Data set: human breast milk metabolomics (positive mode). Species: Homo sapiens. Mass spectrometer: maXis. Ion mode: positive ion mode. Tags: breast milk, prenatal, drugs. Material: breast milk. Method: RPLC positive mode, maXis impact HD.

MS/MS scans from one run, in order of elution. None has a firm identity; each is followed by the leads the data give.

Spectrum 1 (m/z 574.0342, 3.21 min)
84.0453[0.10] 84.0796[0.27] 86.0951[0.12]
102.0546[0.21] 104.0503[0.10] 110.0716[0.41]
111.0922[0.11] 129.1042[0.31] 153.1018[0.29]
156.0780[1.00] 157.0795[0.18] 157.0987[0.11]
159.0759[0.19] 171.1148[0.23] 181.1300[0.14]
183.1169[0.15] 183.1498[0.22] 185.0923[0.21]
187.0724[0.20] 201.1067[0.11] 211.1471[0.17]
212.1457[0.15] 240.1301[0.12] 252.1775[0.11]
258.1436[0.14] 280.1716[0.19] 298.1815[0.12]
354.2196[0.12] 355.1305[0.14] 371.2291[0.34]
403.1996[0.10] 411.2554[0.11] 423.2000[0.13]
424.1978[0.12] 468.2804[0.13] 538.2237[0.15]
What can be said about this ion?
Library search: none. No formula scored well. Small ions: 129.1042 C6H13N2O+, 111.0922 C6H11N2+, 104.0503 C7H6N+, 102.0546 C4H8NO2+, 86.0951 C5H12N+, 84.0796 C5H10N+, 84.0453 C4H6NO+. Possible markers: 84.0796 (lysine or pipecolate immonium).

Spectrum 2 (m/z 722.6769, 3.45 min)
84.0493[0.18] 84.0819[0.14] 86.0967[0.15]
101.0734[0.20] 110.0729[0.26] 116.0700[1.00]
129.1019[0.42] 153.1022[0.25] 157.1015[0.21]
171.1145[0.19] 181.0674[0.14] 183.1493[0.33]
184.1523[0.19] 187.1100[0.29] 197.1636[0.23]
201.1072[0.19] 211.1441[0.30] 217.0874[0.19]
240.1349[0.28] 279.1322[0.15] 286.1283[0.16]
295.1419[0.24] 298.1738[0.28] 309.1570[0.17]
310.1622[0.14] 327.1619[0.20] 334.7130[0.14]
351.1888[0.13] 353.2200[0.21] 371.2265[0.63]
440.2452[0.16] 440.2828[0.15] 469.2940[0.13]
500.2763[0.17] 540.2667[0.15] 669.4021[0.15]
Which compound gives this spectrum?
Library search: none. Candidate ion formulas, none certain: C44H88N3O4+ (88% of fragment height). Small ions: 116.0700 C5H10NO2+, 86.0967 C5H12N+, 84.0819 C5H10N+. Possible markers: 86.0967 (leucine or isoleucine immonium).

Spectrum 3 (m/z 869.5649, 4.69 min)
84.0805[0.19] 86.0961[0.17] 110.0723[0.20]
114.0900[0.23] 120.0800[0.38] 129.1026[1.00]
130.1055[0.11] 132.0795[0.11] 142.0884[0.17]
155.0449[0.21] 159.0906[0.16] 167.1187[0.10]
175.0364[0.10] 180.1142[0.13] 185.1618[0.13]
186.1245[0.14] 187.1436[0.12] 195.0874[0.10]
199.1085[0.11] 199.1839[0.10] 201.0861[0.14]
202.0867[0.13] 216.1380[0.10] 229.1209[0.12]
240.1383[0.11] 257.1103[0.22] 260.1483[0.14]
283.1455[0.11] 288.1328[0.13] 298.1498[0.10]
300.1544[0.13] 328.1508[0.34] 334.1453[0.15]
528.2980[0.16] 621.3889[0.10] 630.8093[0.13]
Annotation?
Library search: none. No formula scored well. Small ions: 86.0961 C5H12N+, 84.0805 C5H10N+. Possible markers: 86.0961 (leucine or isoleucine immonium), 84.0805 (lysine or pipecolate immonium).

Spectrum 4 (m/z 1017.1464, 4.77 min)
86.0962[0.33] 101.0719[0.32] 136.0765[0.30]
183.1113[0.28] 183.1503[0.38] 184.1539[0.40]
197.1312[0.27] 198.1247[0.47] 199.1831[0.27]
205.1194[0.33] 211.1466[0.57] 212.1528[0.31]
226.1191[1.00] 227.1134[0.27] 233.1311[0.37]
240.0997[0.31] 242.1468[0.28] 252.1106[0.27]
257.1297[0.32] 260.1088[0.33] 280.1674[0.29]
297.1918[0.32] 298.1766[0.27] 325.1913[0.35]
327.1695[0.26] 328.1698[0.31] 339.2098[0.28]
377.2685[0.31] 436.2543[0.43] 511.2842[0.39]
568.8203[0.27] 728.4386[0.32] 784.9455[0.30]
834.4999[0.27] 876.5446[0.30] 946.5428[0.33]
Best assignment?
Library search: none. No formula scored well. Small ions: 101.0719 C4H9N2O+, 86.0962 C5H12N+. Possible markers: 86.0962 (leucine or isoleucine immonium).

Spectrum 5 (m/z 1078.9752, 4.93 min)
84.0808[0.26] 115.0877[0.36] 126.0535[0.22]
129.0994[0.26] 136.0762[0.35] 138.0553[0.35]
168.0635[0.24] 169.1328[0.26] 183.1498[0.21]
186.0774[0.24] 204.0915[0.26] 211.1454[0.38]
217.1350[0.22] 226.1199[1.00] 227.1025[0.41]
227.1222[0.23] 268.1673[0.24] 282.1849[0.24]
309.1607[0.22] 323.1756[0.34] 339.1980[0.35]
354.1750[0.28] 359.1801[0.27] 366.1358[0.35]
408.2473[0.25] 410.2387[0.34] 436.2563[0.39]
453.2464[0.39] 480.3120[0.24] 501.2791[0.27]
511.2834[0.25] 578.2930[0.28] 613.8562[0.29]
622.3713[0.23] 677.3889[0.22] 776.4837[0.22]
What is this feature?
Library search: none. No formula scored well. Small ions: 115.0877 C5H11N2O+, 84.0808 C5H10N+. Possible markers: 84.0808 (lysine or pipecolate immonium).

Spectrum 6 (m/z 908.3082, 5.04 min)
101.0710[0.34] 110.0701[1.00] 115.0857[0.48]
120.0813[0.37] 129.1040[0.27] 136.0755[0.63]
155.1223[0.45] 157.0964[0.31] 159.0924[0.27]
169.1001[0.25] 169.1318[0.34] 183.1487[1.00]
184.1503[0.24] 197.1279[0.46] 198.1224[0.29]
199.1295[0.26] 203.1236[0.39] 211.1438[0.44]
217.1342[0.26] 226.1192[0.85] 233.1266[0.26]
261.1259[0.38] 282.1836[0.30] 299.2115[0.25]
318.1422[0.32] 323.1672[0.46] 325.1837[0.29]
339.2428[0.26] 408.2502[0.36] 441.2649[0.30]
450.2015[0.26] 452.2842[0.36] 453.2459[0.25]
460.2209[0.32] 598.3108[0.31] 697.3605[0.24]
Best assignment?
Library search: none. No formula scored well. Small ions: 129.1040 C6H13N2O+, 120.0813 C8H10N+, 115.0857 C5H11N2O+, 101.0710 C4H9N2O+. Possible markers: 120.0813 (phenylalanine immonium).

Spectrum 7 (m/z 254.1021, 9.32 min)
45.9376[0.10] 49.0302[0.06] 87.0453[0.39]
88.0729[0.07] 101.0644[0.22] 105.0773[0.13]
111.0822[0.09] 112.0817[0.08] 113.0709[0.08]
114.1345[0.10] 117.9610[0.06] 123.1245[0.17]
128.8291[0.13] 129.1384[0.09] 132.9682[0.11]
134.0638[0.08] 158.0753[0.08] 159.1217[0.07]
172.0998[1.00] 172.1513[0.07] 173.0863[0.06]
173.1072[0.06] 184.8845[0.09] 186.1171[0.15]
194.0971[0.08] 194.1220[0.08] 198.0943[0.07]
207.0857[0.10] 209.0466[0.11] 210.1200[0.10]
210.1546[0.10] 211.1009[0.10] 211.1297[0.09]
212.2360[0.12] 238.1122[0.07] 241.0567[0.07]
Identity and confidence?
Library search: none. No formula scored well. Small ions: 111.0822 C7H11O+, 87.0453 C4H7O2+.

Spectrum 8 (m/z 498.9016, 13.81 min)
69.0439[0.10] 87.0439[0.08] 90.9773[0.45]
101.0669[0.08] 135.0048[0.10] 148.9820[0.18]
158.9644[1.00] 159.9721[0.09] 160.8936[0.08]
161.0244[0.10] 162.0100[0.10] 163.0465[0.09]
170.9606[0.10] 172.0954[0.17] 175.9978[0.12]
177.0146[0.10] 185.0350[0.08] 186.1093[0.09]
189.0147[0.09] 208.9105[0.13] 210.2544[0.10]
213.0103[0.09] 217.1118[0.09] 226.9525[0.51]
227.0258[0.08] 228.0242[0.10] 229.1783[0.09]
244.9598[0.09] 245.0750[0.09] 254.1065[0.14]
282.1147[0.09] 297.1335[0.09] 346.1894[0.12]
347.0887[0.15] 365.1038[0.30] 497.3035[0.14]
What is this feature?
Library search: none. No formula scored well. Small ions: 87.0439 C4H7O2+, 69.0439 C3H5N2+.
